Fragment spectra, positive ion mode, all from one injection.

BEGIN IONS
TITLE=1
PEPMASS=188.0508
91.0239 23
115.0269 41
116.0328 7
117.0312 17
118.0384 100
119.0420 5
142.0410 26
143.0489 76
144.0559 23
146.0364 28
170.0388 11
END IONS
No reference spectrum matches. No formula scored well. Precursor loses H2O to 170.0388. Eluted at 0.7 min.

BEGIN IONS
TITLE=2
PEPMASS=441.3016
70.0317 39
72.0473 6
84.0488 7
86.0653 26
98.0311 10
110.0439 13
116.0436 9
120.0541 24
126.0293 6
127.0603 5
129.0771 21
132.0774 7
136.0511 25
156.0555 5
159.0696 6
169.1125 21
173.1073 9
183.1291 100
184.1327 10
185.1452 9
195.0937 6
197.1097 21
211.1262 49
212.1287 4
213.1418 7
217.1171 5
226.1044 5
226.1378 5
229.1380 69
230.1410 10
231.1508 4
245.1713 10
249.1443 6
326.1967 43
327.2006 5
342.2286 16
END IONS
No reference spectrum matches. No formula scored well. Low-mass fragments fit 173.1073 C11H13N2+, 156.0555 C9H6N3+. Eluted at 3.1 min.

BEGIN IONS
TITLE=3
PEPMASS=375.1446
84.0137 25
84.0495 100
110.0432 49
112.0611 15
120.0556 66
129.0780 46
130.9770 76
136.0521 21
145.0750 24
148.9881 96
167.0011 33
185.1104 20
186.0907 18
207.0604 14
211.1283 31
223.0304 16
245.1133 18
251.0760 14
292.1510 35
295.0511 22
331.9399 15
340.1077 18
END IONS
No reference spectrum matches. No formula scored well. Precursor loses H2O + NH3 to 340.1077. Eluted at 4.4 min.

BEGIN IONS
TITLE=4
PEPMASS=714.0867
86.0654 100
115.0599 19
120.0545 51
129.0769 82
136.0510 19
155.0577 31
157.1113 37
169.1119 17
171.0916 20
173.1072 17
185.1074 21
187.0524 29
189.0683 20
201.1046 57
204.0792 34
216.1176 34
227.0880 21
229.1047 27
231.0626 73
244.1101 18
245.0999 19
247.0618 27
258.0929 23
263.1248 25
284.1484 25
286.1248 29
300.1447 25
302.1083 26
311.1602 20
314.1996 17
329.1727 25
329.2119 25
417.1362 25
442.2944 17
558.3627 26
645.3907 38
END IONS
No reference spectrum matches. No formula scored well. Low-mass fragments fit 173.1072 C11H13N2+, 171.0916 C11H11N2+. Eluted at 4.4 min.

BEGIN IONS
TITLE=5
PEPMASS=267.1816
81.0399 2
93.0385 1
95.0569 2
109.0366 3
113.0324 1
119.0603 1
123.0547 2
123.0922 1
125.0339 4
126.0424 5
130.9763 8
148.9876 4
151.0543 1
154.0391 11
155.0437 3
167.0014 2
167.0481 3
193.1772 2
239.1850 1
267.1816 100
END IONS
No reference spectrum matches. No formula scored well. Low-mass fragments fit 123.0922 C7H11N2+, 119.0603 C7H7N2+. Eluted at 5.2 min.

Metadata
Organism: Staphylococcus sp.
Acquired on: impact HD
Preparation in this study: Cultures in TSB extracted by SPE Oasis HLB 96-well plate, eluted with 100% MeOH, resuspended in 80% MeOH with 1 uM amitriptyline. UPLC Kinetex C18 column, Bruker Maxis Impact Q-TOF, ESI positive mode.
Run details: material: culture extract of skin isolate; setting: human skin isolate; medium: TSB; extract: SPE HLB, 100% MeOH elution
Title: Human Skin Microbiome Isolates
Tags: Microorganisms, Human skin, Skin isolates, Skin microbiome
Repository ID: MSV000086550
